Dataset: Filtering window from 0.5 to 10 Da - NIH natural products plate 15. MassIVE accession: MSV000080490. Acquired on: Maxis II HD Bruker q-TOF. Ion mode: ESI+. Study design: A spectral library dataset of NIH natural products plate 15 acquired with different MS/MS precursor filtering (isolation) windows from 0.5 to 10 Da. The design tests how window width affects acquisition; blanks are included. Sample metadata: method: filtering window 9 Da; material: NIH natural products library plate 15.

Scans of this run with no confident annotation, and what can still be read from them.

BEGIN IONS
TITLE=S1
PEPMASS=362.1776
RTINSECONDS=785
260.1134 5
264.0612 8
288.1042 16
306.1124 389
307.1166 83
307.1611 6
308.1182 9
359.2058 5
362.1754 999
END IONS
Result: Precursor loses C4H8 to 306.1124. Tentative formulas, best first: C23H24NO3+ (43% of fragment height). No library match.

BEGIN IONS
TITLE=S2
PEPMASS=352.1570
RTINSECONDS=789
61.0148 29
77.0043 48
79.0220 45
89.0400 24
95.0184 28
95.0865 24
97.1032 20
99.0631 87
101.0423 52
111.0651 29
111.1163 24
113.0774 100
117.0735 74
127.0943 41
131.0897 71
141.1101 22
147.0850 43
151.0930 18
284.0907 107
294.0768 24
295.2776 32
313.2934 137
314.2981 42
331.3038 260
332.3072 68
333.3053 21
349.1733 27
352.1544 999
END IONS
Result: Low-mass fragments fit 111.1163 C8H15+, 95.0865 C7H11+. Formula: undetermined. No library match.

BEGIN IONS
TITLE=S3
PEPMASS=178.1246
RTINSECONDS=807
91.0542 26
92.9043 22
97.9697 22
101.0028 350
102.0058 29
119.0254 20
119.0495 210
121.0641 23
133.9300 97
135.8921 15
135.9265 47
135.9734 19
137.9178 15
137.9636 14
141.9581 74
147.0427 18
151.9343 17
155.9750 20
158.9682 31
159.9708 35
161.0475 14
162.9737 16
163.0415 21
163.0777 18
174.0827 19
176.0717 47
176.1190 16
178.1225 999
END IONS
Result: Ion formula probably C11H16NO+. A better scan would help confirm this.

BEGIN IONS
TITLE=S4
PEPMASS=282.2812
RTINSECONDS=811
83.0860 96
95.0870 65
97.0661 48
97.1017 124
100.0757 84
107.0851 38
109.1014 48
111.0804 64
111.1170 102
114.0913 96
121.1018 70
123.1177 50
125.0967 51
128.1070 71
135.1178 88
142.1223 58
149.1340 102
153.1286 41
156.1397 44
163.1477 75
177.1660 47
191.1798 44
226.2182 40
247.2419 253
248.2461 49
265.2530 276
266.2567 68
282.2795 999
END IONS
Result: Tentatively the lipid FA 18:1 amide (C18H35NO, [M+H]+). Estimated probability 0.51.
Assigned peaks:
- 282.2795: precursor
- 265.2530: C18H33O+ (loss of NH3)
- 247.2419: C18H31+ (loss of H2O + NH3)
- 153.1286: C10H17O+
- 142.1223: C8H16NO+
- 135.1178: C10H15+
- 128.1070: C7H14NO+
- 125.0967: C8H13O+
- 123.1177: C9H15+
- 121.1018: C9H13+
- 114.0913: C6H12NO+
- 111.1170: C8H15+
- 111.0804: C7H11O+
- 109.1014: C8H13+
- 107.0851: C8H11+
- 100.0757: C5H10NO+
- 97.1017: C7H13+
- 83.0860: C6H11+

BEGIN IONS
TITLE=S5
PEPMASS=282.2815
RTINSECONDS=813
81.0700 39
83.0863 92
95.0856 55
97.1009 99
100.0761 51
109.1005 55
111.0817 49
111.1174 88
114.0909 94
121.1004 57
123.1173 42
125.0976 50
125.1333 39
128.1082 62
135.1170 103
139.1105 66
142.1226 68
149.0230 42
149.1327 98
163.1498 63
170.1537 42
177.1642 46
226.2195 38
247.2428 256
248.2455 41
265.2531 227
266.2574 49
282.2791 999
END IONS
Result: Tentatively the lipid FA 18:1 amide (C18H35NO, [M+H]+). Estimated probability 0.51.
Assigned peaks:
- 282.2791: precursor
- 265.2531: C18H33O+ (loss of NH3)
- 247.2428: C18H31+ (loss of H2O + NH3)
- 170.1537: C10H20NO+
- 149.1327: C11H17+
- 142.1226: C8H16NO+
- 135.1170: C10H15+
- 128.1082: C7H14NO+
- 125.1333: C9H17+
- 123.1173: C9H15+
- 114.0909: C6H12NO+
- 111.1174: C8H15+
- 109.1005: C8H13+
- 100.0761: C5H10NO+
- 97.1009: C7H13+
- 95.0856: C7H11+
- 83.0863: C6H11+
- 81.0700: C6H9+

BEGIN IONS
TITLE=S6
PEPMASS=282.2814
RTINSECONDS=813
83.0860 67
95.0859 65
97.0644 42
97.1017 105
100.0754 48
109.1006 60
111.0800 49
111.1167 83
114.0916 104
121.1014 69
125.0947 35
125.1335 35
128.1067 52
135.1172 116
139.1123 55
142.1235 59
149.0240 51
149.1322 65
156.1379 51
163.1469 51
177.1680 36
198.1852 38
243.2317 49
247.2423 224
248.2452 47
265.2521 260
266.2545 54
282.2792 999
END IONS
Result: Tentatively the lipid FA 18:1 amide (C18H35NO, [M+H]+). Estimated probability 0.51.
Assigned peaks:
- 282.2792: precursor
- 265.2521: C18H33O+ (loss of NH3)
- 247.2423: C18H31+ (loss of H2O + NH3)
- 198.1852: C12H24NO+ (loss of C6H12)
- 156.1379: C9H18NO+
- 149.1322: C11H17+
- 142.1235: C8H16NO+
- 139.1123: C9H15O+
- 135.1172: C10H15+
- 128.1067: C7H14NO+
- 125.1335: C9H17+
- 121.1014: C9H13+
- 114.0916: C6H12NO+
- 111.1167: C8H15+
- 111.0800: C7H11O+
- 109.1006: C8H13+
- 100.0754: C5H10NO+
- 97.1017: C7H13+
- 97.0644: C6H9O+
- 95.0859: C7H11+
- 83.0860: C6H11+

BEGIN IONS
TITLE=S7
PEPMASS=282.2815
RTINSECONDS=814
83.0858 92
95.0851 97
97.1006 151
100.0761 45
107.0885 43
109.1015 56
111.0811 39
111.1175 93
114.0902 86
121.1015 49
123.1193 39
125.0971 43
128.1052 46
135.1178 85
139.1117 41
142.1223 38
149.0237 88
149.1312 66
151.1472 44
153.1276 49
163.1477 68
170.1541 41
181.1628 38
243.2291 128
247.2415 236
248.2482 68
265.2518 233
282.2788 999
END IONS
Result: Tentatively the lipid FA 18:1 amide (C18H35NO, [M+H]+). Estimated probability 0.50.
Assigned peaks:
- 282.2788: precursor
- 265.2518: C18H33O+ (loss of NH3)
- 247.2415: C18H31+ (loss of H2O + NH3)
- 170.1541: C10H20NO+
- 153.1276: C10H17O+
- 142.1223: C8H16NO+
- 139.1117: C9H15O+
- 135.1178: C10H15+
- 125.0971: C8H13O+
- 121.1015: C9H13+
- 111.1175: C8H15+
- 111.0811: C7H11O+
- 109.1015: C8H13+
- 100.0761: C5H10NO+
- 97.1006: C7H13+
- 95.0851: C7H11+
- 83.0858: C6H11+

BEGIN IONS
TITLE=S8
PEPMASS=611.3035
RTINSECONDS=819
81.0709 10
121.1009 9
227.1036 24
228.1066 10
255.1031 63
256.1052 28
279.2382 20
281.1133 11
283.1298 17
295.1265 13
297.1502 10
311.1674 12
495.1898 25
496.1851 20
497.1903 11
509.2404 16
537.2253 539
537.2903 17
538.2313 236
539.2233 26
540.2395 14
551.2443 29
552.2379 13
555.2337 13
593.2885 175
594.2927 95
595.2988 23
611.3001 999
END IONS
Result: Precursor loses H2O to 593.2885. Formula: undetermined. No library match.

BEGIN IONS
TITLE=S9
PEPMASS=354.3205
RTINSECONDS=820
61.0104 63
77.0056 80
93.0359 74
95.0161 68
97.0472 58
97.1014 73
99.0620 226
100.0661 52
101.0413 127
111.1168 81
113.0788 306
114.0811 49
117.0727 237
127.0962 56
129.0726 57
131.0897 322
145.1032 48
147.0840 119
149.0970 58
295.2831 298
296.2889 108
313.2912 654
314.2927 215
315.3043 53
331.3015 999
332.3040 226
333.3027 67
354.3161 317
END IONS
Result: Low-mass fragments fit 149.0970 C10H13O+, 111.1168 C8H15+, 97.1014 C7H13+. Formula: undetermined. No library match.

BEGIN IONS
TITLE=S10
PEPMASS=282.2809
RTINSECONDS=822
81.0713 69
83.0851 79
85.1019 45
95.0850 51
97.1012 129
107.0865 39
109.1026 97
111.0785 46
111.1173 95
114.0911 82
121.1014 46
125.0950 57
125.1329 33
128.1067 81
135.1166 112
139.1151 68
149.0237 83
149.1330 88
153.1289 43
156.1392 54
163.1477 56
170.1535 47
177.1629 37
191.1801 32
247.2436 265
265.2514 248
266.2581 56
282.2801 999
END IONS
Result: Tentatively the lipid FA 18:1 amide (C18H35NO, [M+H]+). Estimated probability 0.52.
Assigned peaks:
- 282.2801: precursor
- 247.2436: C18H31+ (loss of H2O + NH3)
- 170.1535: C10H20NO+
- 156.1392: C9H18NO+
- 149.1330: C11H17+
- 135.1166: C10H15+
- 128.1067: C7H14NO+
- 125.1329: C9H17+
- 121.1014: C9H13+
- 114.0911: C6H12NO+
- 111.1173: C8H15+
- 107.0865: C8H11+
- 97.1012: C7H13+
- 95.0850: C7H11+
- 85.1019: C6H13+
- 83.0851: C6H11+

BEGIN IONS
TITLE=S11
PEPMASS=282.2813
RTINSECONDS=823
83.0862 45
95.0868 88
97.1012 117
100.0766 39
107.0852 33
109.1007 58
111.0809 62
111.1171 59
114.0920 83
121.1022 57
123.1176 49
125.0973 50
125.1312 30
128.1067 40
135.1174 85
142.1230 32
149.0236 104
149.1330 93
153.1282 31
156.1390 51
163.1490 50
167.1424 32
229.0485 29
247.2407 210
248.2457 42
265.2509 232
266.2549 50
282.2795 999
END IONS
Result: Composition C18H36NO+; not identified further. Likely class: Fatty Acyls. Estimated probability 1.00.
Assigned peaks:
- 282.2795: precursor
- 167.1424: C11H19O+
- 156.1390: C9H18NO+
- 153.1282: C10H17O+
- 149.1330: C11H17+
- 142.1230: C8H16NO+
- 135.1174: C10H15+
- 128.1067: C7H14NO+
- 125.0973: C8H13O+
- 123.1176: C9H15+
- 121.1022: C9H13+
- 114.0920: C6H12NO+
- 111.1171: C8H15+
- 111.0809: C7H11O+
- 109.1007: C8H13+
- 107.0852: C8H11+
- 100.0766: C5H10NO+
- 97.1012: C7H13+
- 83.0862: C6H11+

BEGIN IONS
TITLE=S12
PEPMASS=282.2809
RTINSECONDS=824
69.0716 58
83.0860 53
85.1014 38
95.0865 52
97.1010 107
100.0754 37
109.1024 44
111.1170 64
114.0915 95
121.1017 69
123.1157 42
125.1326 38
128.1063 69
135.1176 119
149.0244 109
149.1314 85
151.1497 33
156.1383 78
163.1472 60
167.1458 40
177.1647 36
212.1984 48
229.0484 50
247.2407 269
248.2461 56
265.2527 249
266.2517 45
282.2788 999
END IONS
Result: Composition C18H36NO+; not identified further. A better scan would help confirm this.

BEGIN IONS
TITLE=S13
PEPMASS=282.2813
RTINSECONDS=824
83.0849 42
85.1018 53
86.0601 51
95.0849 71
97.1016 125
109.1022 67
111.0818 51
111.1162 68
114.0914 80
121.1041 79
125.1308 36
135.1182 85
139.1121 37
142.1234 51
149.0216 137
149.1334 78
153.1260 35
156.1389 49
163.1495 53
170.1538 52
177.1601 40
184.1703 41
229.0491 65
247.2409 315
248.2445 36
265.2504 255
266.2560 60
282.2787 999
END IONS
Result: Composition C18H36NO+; not identified further. A better scan would help confirm this.

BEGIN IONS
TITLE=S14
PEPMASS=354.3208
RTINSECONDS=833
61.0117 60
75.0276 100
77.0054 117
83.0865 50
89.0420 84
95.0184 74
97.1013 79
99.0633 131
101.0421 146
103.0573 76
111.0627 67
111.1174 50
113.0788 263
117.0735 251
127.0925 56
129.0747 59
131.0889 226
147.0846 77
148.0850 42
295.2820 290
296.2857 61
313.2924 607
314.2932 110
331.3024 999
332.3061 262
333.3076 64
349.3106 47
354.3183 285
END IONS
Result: Low-mass fragments fit 111.1174 C8H15+, 97.1013 C7H13+, 83.0865 C6H11+. Formula: undetermined. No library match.

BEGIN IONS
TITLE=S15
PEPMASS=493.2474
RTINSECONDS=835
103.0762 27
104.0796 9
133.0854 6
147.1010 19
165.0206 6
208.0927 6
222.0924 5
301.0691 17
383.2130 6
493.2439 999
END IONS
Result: Low-mass fragments fit 103.0762 C5H11O2+. Tentative formulas, best first: C27H33N4O5+ (90% of fragment height). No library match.

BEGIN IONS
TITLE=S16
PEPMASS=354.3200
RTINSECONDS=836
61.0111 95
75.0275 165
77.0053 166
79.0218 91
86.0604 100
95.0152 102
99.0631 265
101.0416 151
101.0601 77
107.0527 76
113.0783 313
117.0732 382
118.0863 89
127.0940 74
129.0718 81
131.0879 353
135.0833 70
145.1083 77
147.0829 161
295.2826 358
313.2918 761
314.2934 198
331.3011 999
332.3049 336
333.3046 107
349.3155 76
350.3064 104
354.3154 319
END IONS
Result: Low-mass fragments fit 145.1083 C5H13N4O+, 118.0863 C5H12NO2+, 101.0601 C5H9O2+, 86.0604 C4H8NO+. Formula: undetermined. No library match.

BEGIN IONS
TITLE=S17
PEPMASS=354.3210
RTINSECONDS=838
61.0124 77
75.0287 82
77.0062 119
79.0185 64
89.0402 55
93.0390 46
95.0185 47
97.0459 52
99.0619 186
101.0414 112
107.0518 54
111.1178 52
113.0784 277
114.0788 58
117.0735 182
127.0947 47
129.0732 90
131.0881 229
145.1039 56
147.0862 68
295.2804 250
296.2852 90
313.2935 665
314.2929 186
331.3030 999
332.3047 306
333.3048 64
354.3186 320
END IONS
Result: Low-mass fragments fit 111.1178 C8H15+, 79.0185 C5H3O+. Formula: undetermined. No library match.

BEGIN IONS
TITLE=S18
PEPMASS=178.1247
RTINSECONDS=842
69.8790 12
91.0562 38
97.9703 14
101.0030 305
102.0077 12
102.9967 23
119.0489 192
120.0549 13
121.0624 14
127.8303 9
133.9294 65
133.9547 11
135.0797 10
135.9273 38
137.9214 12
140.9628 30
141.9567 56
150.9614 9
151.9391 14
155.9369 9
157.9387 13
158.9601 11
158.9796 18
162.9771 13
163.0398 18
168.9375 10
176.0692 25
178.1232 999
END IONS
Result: Ion formula probably C11H16NO+. A better scan would help confirm this.

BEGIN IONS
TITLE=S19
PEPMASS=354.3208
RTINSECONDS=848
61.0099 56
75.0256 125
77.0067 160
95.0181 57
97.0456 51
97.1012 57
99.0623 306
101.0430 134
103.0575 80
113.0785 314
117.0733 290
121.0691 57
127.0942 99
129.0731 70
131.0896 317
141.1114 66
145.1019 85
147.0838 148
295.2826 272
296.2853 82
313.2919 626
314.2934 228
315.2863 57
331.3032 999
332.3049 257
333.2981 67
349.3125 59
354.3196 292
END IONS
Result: Low-mass fragments fit 145.1019 C11H13+, 97.1012 C7H13+. Formula: undetermined. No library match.
